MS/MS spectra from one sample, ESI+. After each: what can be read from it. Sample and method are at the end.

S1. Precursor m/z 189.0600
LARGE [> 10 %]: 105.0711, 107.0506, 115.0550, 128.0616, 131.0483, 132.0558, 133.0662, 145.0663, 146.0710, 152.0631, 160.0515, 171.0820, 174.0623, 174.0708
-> Ion formula probably C8H13O3S+. This spectrum alone may not be enough to confirm it. Much of the strong signal is not assigned to this ion. Retention time: 4.5 min.

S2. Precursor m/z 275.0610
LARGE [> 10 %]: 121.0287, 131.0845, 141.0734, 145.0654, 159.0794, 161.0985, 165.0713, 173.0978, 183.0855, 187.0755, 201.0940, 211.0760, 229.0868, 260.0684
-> Probably not a sample metabolite as such: calcium adduct ion, CaC13H15O4+. Retention time: 4.6 min.

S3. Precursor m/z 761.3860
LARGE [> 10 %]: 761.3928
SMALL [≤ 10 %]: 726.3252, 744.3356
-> Ion formula probably C32H66KO17+. This ion alone may not settle the call. Retention time: 4.9 min.

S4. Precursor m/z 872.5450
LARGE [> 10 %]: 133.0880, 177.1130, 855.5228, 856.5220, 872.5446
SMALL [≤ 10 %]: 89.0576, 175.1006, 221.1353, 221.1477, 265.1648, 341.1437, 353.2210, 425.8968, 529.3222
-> Ion formula probably C38H82NO20+. Retention time: 5.3 min.
Fragment ions: 177.1130 C8H17O4+; 265.1648 C12H25O6+; 341.1437 C13H25O10+; 855.5228 C38H79O20+ (NH3 lost); 872.5446 C38H82NO20+ (precursor)

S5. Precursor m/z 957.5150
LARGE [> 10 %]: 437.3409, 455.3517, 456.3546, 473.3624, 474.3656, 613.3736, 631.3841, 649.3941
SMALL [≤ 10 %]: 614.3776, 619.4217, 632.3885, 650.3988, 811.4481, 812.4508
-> C48H77O19+; most likely C48H76O19 as [M+H]+. No structure assigned. This scan alone may not settle the call. Retention time: 6.1 min.
Fragment ions: 437.3409 C30H45O2+; 455.3517 C30H47O3+; 473.3624 C30H49O4+; 811.4481 C42H67O15+

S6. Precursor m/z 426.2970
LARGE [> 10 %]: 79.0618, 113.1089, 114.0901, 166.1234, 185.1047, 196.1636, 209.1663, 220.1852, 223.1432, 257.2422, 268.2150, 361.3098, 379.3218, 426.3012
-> [M+H]+ of C27H39NO3; best candidate, uncertain: Jervine, CC1=C2C(=O)C3C(CC=C4CC(O)CCC43C)C2CCC12OC1CC(C)CNC1C2C. Retention time: 6.5 min.

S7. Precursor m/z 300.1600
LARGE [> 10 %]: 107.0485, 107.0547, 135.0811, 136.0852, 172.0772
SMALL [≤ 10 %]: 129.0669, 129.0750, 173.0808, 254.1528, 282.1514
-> Ion formula probably C18H22NO3+. Retention time: 7.0 min.
Structure candidates for C18H21NO3 [M+H]+, most likely first: 2-[(4-ethoxyphenyl)methylamino]-3-phenylpropanoic acid, CCOc1ccc(CNC(Cc2ccccc2)C(=O)O)cc1, p=0.13; CCOc1ccc(CNCCc2ccc3c(c2)OCO3)cc1, p=0.06; CC(Cc1ccc(O)cc1)NC(Cc1ccccc1)C(=O)O (in silico), p=0.06; other, p=0.75
Fragment ions: 107.0485 C7H7O+; 135.0811 C9H11O+; 172.0772 C11H10NO+; 254.1528 C17H20NO+ (CH2O2 lost); 282.1514 C18H20NO2+ (H2O lost)

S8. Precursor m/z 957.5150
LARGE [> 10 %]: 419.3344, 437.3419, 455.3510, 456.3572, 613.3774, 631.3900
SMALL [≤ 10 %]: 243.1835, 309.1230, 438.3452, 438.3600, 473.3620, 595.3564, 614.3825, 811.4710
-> C48H77O19+; most likely C48H76O19 as [M+H]+. No structure assigned. Retention time: 7.1 min.
Fragment ions: 437.3419 C30H45O2+; 455.3510 C30H47O3+; 473.3620 C30H49O4+; 811.4710 C39H71O17+

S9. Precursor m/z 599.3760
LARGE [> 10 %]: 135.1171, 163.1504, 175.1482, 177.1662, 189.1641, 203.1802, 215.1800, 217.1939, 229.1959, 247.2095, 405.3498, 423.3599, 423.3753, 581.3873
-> Ion formula probably C36H55O5S+. Retention time: 7.3 min.
Fragment ions: 135.1171 C10H15+; 175.1482 C13H19+; 189.1641 C14H21+; 203.1802 C15H23+; 215.1800 C16H23+; 217.1939 C16H25+; 229.1959 C17H25+; 247.2095 C14H31OS+; 405.3498 C30H45+; 423.3599 C30H47O+

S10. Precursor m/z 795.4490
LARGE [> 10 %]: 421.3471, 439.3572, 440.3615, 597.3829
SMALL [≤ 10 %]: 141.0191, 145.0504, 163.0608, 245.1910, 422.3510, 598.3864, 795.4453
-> [M+H]+ of C42H66O14; probably CC1(C)CC(=O)C2(C)CCC3(C)C(=CCC4C5(C)CCC(OC6OC(C(=O)O)C(O)C(O)C6OC6OC(CO)C(O)C(O)C6O)C(C)(CO)C5CCC43C)C2C1 or a near isomer. Retention time: 7.6 min.
Fragment ions: 141.0191 C6H5O4+; 163.0608 C6H11O5+; 421.3471 C30H45O+; 439.3572 C30H47O2+; 795.4453 C42H67O14+ (precursor)

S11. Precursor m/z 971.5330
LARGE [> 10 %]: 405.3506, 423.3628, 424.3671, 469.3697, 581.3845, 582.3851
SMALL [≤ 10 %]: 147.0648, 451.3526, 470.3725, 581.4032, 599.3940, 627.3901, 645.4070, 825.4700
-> C49H79O19+; most likely C49H78O19 as [M+H]+. No structure assigned. Retention time: 8.3 min.
Fragment ions: 147.0648 C6H11O4+; 405.3506 C30H45+; 423.3628 C30H47O+; 451.3526 C31H47O2+; 469.3697 C31H49O3+; 581.4032 C33H57O8+; 599.3940 C36H55O7+; 645.4070 C30H61O14+; 825.4700 C43H69O15+

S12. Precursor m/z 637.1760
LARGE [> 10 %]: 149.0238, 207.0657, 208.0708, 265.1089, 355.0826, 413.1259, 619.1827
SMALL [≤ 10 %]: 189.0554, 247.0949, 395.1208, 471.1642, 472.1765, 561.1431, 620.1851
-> Ion formula probably C29H33O16+. Retention time: 8.4 min.
Fragment ions: 149.0238 C8H5O3+; 189.0554 C11H9O3+; 207.0657 C11H11O4+; 265.1089 C14H17O5+; 355.0826 C19H15O7+; 471.1642 C25H27O9+; 561.1431 C23H29O16+ (C6H4 lost)

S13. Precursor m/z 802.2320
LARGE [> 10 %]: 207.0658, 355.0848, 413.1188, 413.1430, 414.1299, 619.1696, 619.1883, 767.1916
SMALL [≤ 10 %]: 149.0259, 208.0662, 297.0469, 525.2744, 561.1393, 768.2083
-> Ion formula probably C41H40NO16+. Likely class: Carboxylic acids and derivatives. Retention time: 9.2 min.
Fragment ions: 207.0658 C11H11O4+; 297.0469 C9H13O11+; 413.1188 C29H17O3+; 413.1430 C19H25O10+; 561.1393 C30H25O11+; 767.1916 C41H35O15+ (H2O + NH3 lost)

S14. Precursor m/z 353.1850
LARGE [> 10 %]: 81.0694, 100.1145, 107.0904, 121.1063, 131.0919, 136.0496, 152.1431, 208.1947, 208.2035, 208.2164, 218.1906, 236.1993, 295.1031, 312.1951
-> Ion formula probably C21H25N2O3+. This scan alone may not settle the call. Much of the strong signal is not assigned to this ion. Retention time: 9.2 min.

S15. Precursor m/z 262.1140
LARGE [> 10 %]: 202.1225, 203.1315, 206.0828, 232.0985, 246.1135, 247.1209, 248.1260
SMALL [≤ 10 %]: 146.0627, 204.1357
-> Probably not a sample metabolite as such: calcium adduct ion, CaC10H24NO2S+. Retention time: 9.3 min.

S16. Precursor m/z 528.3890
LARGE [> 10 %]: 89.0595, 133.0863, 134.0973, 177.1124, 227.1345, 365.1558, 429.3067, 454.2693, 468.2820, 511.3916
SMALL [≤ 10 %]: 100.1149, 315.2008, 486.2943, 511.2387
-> Ion formula probably C29H54NO7+. Retention time: 9.5 min.
Fragment ions: 134.0973 C9H12N+

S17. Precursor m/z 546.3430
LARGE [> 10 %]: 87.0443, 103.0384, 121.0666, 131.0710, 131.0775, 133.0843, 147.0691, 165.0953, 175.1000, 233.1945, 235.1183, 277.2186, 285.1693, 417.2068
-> Ion formula probably C31H48NO7+. Retention time: 9.6 min.
Fragment ions: 87.0443 C4H7O2+; 103.0384 C4H7O3+; 131.0710 C6H11O3+; 235.1183 C10H19O6+; 277.2186 C18H29O2+; 285.1693 C15H25O5+

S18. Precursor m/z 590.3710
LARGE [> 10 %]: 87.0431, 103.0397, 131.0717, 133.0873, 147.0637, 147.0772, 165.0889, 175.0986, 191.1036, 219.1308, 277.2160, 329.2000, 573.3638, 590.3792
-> Ion formula probably C33H52NO8+. Retention time: 9.6 min.
Fragment ions: 87.0431 C4H7O2+; 103.0397 C4H7O3+; 131.0717 C6H11O3+; 147.0637 C6H11O4+; 277.2160 C18H29O2+

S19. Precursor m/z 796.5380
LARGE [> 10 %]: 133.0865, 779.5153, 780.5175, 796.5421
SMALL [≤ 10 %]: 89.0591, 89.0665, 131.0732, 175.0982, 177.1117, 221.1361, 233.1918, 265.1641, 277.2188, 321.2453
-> Ion formula probably C40H78NO14+. Retention time: 9.8 min.
Fragment ions: 89.0591 C4H9O2+; 133.0865 C6H13O3+; 175.0982 C8H15O4+; 177.1117 C8H17O4+; 233.1918 C16H25O+; 265.1641 C12H25O6+; 277.2188 C18H29O2+; 779.5153 C40H75O14+ (NH3 lost); 796.5421 C40H78NO14+ (precursor)

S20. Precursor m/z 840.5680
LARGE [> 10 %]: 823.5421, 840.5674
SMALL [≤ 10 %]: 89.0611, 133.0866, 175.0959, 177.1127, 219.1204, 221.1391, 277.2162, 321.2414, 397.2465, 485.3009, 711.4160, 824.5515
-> [M+NH4]+ of C42H78O15; best candidate, uncertain: Triton X-100.14, CC(C)(C)CC(C)(C)c1ccc(OCCOCCOCCOCCOCCOCCOCCOCCOCCOCCOCCOCCOCCOCCO)cc1. Retention time: 9.8 min.
Structure candidates for C42H78O15 [M+NH4]+, most likely first: Triton X-100.14, CC(C)(C)CC(C)(C)c1ccc(OCCOCCOCCOCCOCCOCCOCCOCCOCCOCCOCCOCCOCCOCCO)cc1, p=0.59; CCCCCCCCc1ccc(OCCOCCOCCOCCOCCOCCOCCOCCOCCOCCOCCOCCOCCOCCO)cc1, p=0.06; other, p=0.35
Fragment ions: 89.0611 C4H9O2+; 133.0866 C6H13O3+; 175.0959 C8H15O4+; 177.1127 C8H17O4+; 221.1391 C10H21O5+; 277.2162 C18H29O2+; 321.2414 C20H33O3+; 711.4160 C34H63O15+; 823.5421 C42H79O15+ (NH3 lost); 840.5674 C42H82NO15+ (precursor)

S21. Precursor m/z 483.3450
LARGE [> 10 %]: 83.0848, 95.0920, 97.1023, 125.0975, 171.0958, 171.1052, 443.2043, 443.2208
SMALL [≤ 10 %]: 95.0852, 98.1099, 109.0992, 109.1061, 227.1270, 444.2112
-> Ion formula probably C29H48NaO4+. This spectrum alone may not be enough to confirm it. Much of the strong signal is not assigned to this ion. Retention time: 10.1 min.

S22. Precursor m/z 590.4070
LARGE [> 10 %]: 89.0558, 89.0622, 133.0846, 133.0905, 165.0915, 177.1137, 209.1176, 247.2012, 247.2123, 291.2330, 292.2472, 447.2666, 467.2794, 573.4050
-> Ion formula probably C34H56NO7+. This scan alone may not settle the call. Retention time: 10.2 min.
Fragment ions: 165.0915 C10H13O2+; 209.1176 C12H17O3+; 291.2330 C19H31O2+; 292.2472 C15H34NO4+

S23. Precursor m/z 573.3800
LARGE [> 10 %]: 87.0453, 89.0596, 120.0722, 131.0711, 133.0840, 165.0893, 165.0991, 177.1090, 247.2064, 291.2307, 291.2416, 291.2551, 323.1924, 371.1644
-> Ion formula probably C34H53O7+. This ion alone may not settle the call. Retention time: 10.3 min.

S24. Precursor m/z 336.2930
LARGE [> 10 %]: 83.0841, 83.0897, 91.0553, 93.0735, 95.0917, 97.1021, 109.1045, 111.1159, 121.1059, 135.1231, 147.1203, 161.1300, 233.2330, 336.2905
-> Ion formula probably C21H38NO2+. This scan alone may not settle the call. Retention time: 10.3 min.

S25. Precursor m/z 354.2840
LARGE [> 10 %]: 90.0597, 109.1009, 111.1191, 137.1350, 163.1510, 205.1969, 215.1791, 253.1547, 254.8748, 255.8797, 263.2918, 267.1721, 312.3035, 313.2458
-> Ion formula probably C17H40NO6+. This spectrum alone may not be enough to confirm it. Retention time: 11.2 min.

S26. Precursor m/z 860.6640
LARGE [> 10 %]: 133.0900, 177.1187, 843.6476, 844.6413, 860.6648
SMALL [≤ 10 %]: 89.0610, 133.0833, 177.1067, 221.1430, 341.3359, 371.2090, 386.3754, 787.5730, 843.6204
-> Ion formula probably C44H94NO14+. This scan alone may not settle the call. Retention time: 13.0 min.
Fragment ions: 89.0610 C4H9O2+; 787.5730 C40H83O14+ (C4H11N lost); 843.6476 C44H91O14+ (NH3 lost); 844.6413 C43H90NO14+ (CH4 lost); 860.6648 C44H94NO14+ (precursor)

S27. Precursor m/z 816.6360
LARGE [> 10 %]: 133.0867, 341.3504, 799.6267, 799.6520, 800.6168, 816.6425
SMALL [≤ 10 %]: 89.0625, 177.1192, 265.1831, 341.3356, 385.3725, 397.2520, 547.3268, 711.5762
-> Ion formula probably C42H90NO13+. This spectrum alone may not be enough to confirm it. Retention time: 13.0 min.

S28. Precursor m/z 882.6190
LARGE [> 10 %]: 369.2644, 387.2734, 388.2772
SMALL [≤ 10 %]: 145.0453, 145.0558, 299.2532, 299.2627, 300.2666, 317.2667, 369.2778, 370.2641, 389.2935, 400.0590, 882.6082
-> C45H88NO15+; most likely C45H84O15 as [M+NH4]+. No structure assigned. Retention time: 13.2 min.
Fragment ions: 300.2666 C21H34N+; 369.2644 C21H37O5+; 369.2778 C25H37O2+; 387.2734 C21H39O6+; 882.6082 C45H88NO15+ (precursor)

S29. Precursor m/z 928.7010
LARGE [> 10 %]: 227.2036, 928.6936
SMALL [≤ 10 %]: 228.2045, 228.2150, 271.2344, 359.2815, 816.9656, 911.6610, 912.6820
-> Ion formula probably C48H98NO15+. Retention time: 13.3 min.

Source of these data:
Source given for the study: cover crops
Preparation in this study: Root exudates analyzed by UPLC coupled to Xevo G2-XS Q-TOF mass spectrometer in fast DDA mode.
Material: root exudate
Study: CoverCrop RootExudates LCMS/MS DDA
Accession: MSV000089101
